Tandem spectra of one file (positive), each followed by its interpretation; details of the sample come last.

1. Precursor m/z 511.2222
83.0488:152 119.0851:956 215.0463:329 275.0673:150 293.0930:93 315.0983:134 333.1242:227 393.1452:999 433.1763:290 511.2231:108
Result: Tentative composition C29H36O6P+. Eluted at 1082 s.
Structure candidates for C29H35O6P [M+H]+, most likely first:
  CC(C)(c1ccccc1)c1ccc(OP2(=O)OCC(CO)(CO)CO2)c(C(C)(C)c2ccccc2)c1 (in silico) (0.10)
  not listed (0.90)
Peak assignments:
  511.2231: C29H36O6P+ (precursor)
  433.1763: C23H30O6P+ (loss of C6H6)
  393.1452: C20H26O6P+
  333.1242: C18H22O4P+
  315.0983: C14H20O6P+
  293.0930: C15H18O4P+
  275.0673: C11H16O6P+
  215.0463: C9H12O4P+
  119.0851: C9H11+
  83.0488: C5H7O+

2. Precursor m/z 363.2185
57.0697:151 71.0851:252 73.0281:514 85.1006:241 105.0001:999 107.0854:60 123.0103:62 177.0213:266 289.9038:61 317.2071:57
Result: Tentative composition C18H35O5S+. Eluted at 1115 s.
Structure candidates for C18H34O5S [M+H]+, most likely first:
  CCCCCCCCCCCCOC(=O)CCS(=O)CCC(=O)O (in silico) (0.17)
  not listed (0.83)
Peak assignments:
  177.0213: C6H9O4S+
  123.0103: C3H7O3S+
  107.0854: C8H11+
  105.0001: C3H5O2S+
  85.1006: C6H13+
  73.0281: C3H5O2+
  71.0851: C5H11+
  57.0697: C4H9+

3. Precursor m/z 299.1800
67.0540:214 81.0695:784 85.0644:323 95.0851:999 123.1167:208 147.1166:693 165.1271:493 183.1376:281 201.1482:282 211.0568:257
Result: By mass alone: 165.1271 C11H17O+, 147.1166 C11H15+, 123.1167 C9H15+, 95.0851 C7H11+, 85.0644 C5H9O+, 81.0695 C6H9+, 67.0540 C5H7+. Eluted at 1099 s.

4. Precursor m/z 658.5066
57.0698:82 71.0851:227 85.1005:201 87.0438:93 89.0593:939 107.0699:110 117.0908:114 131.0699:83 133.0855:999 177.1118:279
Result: Tentatively C13-Alcohol-10-ethoxylate, CCCCCCCCCCCCCOCCOCCOCCOCCOCCOCCOCCOCCOCCOCCO or a related isomer (C33H68O11, [M+NH4]+). Class: Organooxygen compounds. Eluted at 1200 s.
Structure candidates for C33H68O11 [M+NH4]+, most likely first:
  C13-Alcohol-10-ethoxylate, CCCCCCCCCCCCCOCCOCCOCCOCCOCCOCCOCCOCCOCCOCCO (0.38)
  CC(C)CCCCCCCCCCOCCOCCOCCOCCOCCOCCOCCOCCOCCOCCO (0.04)
  not listed (0.58)
Peak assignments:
  177.1118: C8H17O4+
  133.0855: C6H13O3+
  131.0699: C6H11O3+
  117.0908: C6H13O2+
  107.0699: C4H11O3+
  89.0593: C4H9O2+
  87.0438: C4H7O2+
  85.1005: C6H13+
  71.0851: C5H11+
  57.0698: C4H9+

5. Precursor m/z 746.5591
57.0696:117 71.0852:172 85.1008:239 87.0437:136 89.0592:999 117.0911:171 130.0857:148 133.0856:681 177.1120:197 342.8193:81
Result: Tentative composition C37H80NO13+. This spectrum alone may not be enough to confirm it. Eluted at 1197 s.
Structure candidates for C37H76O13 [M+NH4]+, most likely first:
  CCCCCCCCCCCCCOCCOCCOCCOCCOCCOCCOCCOCCOCCOCCOCCOCCO (0.17)
  not listed (0.83)
Peak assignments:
  177.1120: C8H17O4+
  133.0856: C6H13O3+
  117.0911: C6H13O2+
  89.0592: C4H9O2+
  87.0437: C4H7O2+
  85.1008: C6H13+
  71.0852: C5H11+
  57.0696: C4H9+

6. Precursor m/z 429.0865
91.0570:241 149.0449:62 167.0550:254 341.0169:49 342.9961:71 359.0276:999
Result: Likely siloxane background ion. Eluted at 1104 s.

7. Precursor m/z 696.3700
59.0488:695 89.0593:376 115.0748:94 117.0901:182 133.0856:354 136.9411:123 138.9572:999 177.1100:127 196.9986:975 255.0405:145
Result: By mass alone: 133.0856 C6H13O3+, 115.0748 C6H11O2+, 89.0593 C4H9O2+, 59.0488 C3H7O+. Often a marker: 133.0856 (polyethylene glycol unit), 89.0593 (polyethylene glycol unit); isomers are possible. Eluted at 1012 s.

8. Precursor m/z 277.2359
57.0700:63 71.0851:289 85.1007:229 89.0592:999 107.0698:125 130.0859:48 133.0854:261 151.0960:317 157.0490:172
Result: [M+H]+ of C15H32O4; best candidate, uncertain: 2-[2-(2-nonoxyethoxy)ethoxy]ethanol, CCCCCCCCCOCCOCCOCCO. Class: Organooxygen compounds. Eluted at 1015 s.
Structure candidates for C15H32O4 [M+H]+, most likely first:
  2-[2-(2-nonoxyethoxy)ethoxy]ethanol, CCCCCCCCCOCCOCCOCCO (0.62)
  not listed (0.38)
Peak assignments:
  151.0960: C6H15O4+
  107.0698: C4H11O3+
  85.1007: C6H13+
  71.0851: C5H11+
  57.0700: C4H9+

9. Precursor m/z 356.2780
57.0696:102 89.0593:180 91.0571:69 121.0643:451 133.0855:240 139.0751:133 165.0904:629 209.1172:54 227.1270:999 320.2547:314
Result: [M+NH4]+ of C20H34O4; best candidate, uncertain: CC(C)(C)CC(C)(C)c1ccc(OCCOCCOCCO)cc1. Eluted at 1109 s.
Structure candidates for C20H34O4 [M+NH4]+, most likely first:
  CC(C)(C)CC(C)(C)c1ccc(OCCOCCOCCO)cc1 (0.62)
  CCCCCC(C)(C)c1ccc(OCCOCCOCCO)cc1 (0.06)
  not listed (0.32)
Peak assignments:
  227.1270: C12H19O4+
  165.0904: C10H13O2+
  139.0751: C8H11O2+
  121.0643: C8H9O+
  57.0696: C4H9+

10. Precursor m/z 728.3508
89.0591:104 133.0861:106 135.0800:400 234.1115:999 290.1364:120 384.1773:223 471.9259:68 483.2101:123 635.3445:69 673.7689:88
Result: C41H50N3O9+; most likely C41H46N2O9 as [M+NH4]+. No structure assigned. Eluted at 1031 s.
Structure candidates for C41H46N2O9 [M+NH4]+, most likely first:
  CC(C)(c1ccc(OCC(O)COc2ccc(C(C)(C)c3ccc(OCC4CNC(=O)O4)cc3)cc2)cc1)c1ccc(OCC2CNC(=O)O2)cc1 (in silico) (0.17)
  not listed (0.83)
Peak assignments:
  635.3445: C40H47N2O5+ (loss of CH3NO4)
  483.2101: C26H31N2O7+
  384.1773: C19H28O8+•
  234.1115: C13H16NO3+
  135.0800: C9H11O+

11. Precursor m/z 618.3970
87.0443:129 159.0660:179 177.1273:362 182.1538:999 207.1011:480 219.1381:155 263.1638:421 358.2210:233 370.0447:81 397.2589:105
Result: Tentative composition C35H56NO8+. Eluted at 1189 s.
Peak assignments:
  397.2589: C25H35NO3+•
  358.2210: C18H32NO6+
  263.1638: C16H23O3+
  219.1381: C14H19O2+
  207.1011: C12H15O3+
  182.1538: C11H20NO+
  177.1273: C12H17O+
  87.0443: C4H7O2+

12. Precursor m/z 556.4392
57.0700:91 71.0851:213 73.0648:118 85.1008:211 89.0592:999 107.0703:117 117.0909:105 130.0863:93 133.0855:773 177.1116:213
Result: Likely Octaethylene glycol monododecyl ether, CCCCCCCCCCCCOCCOCCOCCOCCOCCOCCOCCOCCO or a close isomer (C28H58O9, [M+NH4]+). Class: Organooxygen compounds. Eluted at 1172 s.
Structure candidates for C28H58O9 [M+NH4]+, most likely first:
  Octaethylene glycol monododecyl ether, CCCCCCCCCCCCOCCOCCOCCOCCOCCOCCOCCOCCO (0.72)
  not listed (0.28)
Peak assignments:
  177.1116: C8H17O4+
  133.0855: C6H13O3+
  117.0909: C6H13O2+
  107.0703: C4H11O3+
  89.0592: C4H9O2+
  85.1008: C6H13+
  73.0648: C4H9O+
  71.0851: C5H11+
  57.0700: C4H9+

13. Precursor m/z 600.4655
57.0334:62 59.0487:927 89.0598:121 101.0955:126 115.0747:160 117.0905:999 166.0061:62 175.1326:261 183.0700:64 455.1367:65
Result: C30H66NO10+; most likely C30H62O10 as [M+NH4]+. No structure assigned. Class: Organooxygen compounds. Eluted at 1121 s.
Peak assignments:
  175.1326: C9H19O3+
  117.0905: C6H13O2+
  115.0747: C6H11O2+
  101.0955: C6H13O+
  89.0598: C4H9O2+
  59.0487: C3H7O+
  57.0334: C3H5O+

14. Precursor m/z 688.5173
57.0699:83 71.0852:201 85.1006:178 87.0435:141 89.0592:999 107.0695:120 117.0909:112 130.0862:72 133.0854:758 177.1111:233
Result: Tentatively CCCCCCCCCCCCOCCOCCOCCOCCOCCOCCOCCOCCOCCOCCOCCO or a related isomer (C34H70O12, [M+NH4]+). Class: Organooxygen compounds. Eluted at 1167 s.
Structure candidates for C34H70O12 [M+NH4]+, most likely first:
  CCCCCCCCCCCCOCCOCCOCCOCCOCCOCCOCCOCCOCCOCCOCCO (0.55)
  not listed (0.45)
Peak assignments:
  177.1111: C8H17O4+
  133.0854: C6H13O3+
  117.0909: C6H13O2+
  107.0695: C4H11O3+
  89.0592: C4H9O2+
  87.0435: C4H7O2+
  85.1006: C6H13+
  71.0852: C5H11+
  57.0699: C4H9+

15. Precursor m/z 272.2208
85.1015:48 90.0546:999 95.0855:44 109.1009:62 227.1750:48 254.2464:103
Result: Tentative composition C15H30NO3+. This spectrum alone may not be enough to confirm it. Eluted at 1067 s.
Peak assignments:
  109.1009: C8H13+
  95.0855: C7H11+
  85.1015: C6H13+

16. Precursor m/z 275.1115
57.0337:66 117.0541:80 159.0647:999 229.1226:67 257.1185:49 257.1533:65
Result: Tentative composition C12H19O7+. Possibly formed in the source. Eluted at 1037 s.
Peak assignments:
  159.0647: C7H11O4+
  117.0541: C5H9O3+
  57.0337: C3H5O+

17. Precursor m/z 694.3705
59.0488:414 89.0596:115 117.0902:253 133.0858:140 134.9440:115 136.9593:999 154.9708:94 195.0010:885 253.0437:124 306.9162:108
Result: By mass alone: 133.0858 C6H13O3+, 89.0596 C4H9O2+, 59.0488 C3H7O+. Eluted at 1012 s.

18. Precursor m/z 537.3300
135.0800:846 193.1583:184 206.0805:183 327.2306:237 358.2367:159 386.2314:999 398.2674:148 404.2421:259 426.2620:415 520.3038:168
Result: C32H45N2O5+; most likely C32H41NO5 as [M+NH4]+. No structure assigned. Eluted at 1067 s.
Peak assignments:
  520.3038: C32H42NO5+ (loss of NH3)
  426.2620: C26H36NO4+
  404.2421: C23H34NO5+
  398.2674: C25H36NO3+
  386.2314: C23H32NO4+
  358.2367: C22H32NO3+
  327.2306: C22H31O2+
  206.0805: C11H12NO3+
  193.1583: C13H21O+
  135.0800: C9H11O+

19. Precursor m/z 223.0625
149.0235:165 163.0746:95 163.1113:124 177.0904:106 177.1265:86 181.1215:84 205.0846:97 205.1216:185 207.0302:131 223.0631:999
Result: Not annotated. Eluted at 1021 s.

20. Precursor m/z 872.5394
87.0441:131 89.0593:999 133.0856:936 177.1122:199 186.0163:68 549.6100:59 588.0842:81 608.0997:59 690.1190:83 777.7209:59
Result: By mass alone: 133.0856 C6H13O3+, 89.0593 C4H9O2+, 87.0441 C4H7O2+. Often a marker: 133.0856 (polyethylene glycol unit), 89.0593 (polyethylene glycol unit); isomers are possible. Eluted at 1037 s.

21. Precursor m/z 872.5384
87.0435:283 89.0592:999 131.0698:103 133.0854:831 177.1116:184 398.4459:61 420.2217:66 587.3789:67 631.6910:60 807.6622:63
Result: Tentatively OCCOCCOCCOCCOCCOCCOCCOCCOCCOCCOCCOCCOCCOCCOCCOCCOCCOCCOCCO or a related isomer (C38H78O20, [M+NH4]+). Class: Organooxygen compounds. Eluted at 1124 s.
Structure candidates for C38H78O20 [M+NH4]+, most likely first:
  OCCOCCOCCOCCOCCOCCOCCOCCOCCOCCOCCOCCOCCOCCOCCOCCOCCOCCOCCO (0.41)
  not listed (0.59)
Peak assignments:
  420.2217: C19H34NO9+
  177.1116: C8H17O4+
  133.0854: C6H13O3+
  131.0698: C6H11O3+
  89.0592: C4H9O2+
  87.0435: C4H7O2+

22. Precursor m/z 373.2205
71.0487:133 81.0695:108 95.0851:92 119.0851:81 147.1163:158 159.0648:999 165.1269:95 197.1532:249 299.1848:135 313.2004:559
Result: C19H33O7+; most likely C19H32O7 as [M+H]+. No structure assigned. Eluted at 1097 s.
Peak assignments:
  313.2004: C17H29O5+ (loss of C2H4O2)
  299.1848: C16H27O5+ (loss of C3H6O2)
  197.1532: C12H21O2+
  165.1269: C11H17O+
  159.0648: C7H11O4+
  147.1163: C11H15+
  119.0851: C9H11+
  95.0851: C7H11+
  81.0695: C6H9+
  71.0487: C4H7O+

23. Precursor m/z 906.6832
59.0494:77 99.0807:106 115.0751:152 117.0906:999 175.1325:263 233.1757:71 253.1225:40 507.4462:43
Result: By mass alone: 117.0906 C6H13O2+, 115.0751 C6H11O2+, 99.0807 C6H11O+, 59.0494 C3H7O+. Eluted at 1150 s.

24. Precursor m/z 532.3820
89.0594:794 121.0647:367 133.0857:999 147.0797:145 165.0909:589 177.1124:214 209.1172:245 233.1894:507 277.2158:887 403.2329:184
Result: [M+NH4]+ of C28H50O8, probably CC(C)(C)CC(C)(C)c1ccc(OCCOCCOCCOCCOCCOCCOCCO)cc1. Class: Benzene and substituted derivatives. Eluted at 1113 s.
Structure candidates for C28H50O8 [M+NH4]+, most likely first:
  CC(C)(C)CC(C)(C)c1ccc(OCCOCCOCCOCCOCCOCCOCCO)cc1 (0.76)
  not listed (0.24)
Peak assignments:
  403.2329: C20H35O8+
  277.2158: C18H29O2+
  233.1894: C16H25O+
  209.1172: C12H17O3+
  165.0909: C10H13O2+
  147.0797: C10H11O+
  121.0647: C8H9O+

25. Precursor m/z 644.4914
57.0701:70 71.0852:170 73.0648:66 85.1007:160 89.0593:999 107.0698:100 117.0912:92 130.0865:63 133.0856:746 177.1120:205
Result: Tentatively CCCCCCCCCCCCOCCOCCOCCOCCOCCOCCOCCOCCOCCOCCO or a related isomer (C32H66O11, [M+NH4]+). Class: Organooxygen compounds. Eluted at 1168 s.
Structure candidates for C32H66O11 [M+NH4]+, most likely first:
  CCCCCCCCCCCCOCCOCCOCCOCCOCCOCCOCCOCCOCCOCCO (0.51)
  not listed (0.49)
Peak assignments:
  177.1120: C8H17O4+
  133.0856: C6H13O3+
  117.0912: C6H13O2+
  107.0698: C4H11O3+
  89.0593: C4H9O2+
  85.1007: C6H13+
  73.0648: C4H9O+
  71.0852: C5H11+
  57.0701: C4H9+

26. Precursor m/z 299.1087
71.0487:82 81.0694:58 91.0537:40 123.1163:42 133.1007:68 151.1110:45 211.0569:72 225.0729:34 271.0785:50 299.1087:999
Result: [M+Na]+ of C12H20O7; best candidate, uncertain: Triethyl citrate, CCOC(=O)CC(O)(CC(=O)OCC)C(=O)OCC. Class: Carboxylic acids and derivatives. A better scan would help confirm this. Eluted at 1041 s.
Structure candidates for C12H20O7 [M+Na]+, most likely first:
  Triethyl citrate, CCOC(=O)CC(O)(CC(=O)OCC)C(=O)OCC (0.64)
  not listed (0.36)
Peak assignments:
  299.1087: C12H20NaO7+ (precursor)
  271.0785: C10H16NaO7+ (loss of C2H4)
  225.0729: C9H14NaO5+ (loss of C3H6O2)
  211.0569: C8H12NaO5+ (loss of C4H8O2)
  151.1110: C10H15O+
  133.1007: C10H13+
  123.1163: C9H15+
  91.0537: C7H7+
  81.0694: C6H9+
  71.0487: C4H7O+

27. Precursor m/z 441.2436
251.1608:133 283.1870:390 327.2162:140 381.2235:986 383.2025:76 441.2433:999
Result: Tentative composition C21H38NaO8+. Eluted at 1137 s.
Peak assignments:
  441.2433: C21H38NaO8+ (precursor)
  383.2025: C18H32NaO7+ (loss of C3H6O)
  381.2235: C19H34NaO6+ (loss of C2H4O2)
  327.2162: C18H31O5+
  283.1870: C14H28NaO4+
  251.1608: C13H24NaO3+

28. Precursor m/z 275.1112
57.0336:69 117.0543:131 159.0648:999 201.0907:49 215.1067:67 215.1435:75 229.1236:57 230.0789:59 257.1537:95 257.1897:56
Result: Tentative composition C12H19O7+. Eluted at 1125 s.
Structure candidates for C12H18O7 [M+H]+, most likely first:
  2,3-diacetyloxypropyl 4-oxopentanoate, CC(=O)CCC(=O)OCC(COC(C)=O)OC(C)=O (0.09)
  CC(=O)CCC(=O)OC(COC(C)=O)COC(C)=O (in silico) (0.08)
  not listed (0.83)
Peak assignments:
  159.0648: C7H11O4+
  117.0543: C5H9O3+
  57.0336: C3H5O+

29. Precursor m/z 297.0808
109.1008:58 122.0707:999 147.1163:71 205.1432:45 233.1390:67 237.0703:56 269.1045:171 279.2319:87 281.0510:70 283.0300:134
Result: By mass alone: 122.0707 C6H8N3+. Eluted at 1144 s.

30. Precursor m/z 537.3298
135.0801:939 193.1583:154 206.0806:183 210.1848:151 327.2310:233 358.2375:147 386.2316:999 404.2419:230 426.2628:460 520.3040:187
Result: C32H45N2O5+; most likely C32H41NO5 as [M+NH4]+. No structure assigned. Eluted at 1095 s.
Peak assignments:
  520.3040: C32H42NO5+ (loss of NH3)
  426.2628: C26H36NO4+
  404.2419: C23H34NO5+
  386.2316: C23H32NO4+
  358.2375: C22H32NO3+
  327.2310: C22H31O2+
  210.1848: C13H24NO+
  206.0806: C11H12NO3+
  193.1583: C13H21O+
  135.0801: C9H11O+

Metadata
Mass spectrometer: LTQ Orbitrap Elite
Run details: run type: blank
Dataset: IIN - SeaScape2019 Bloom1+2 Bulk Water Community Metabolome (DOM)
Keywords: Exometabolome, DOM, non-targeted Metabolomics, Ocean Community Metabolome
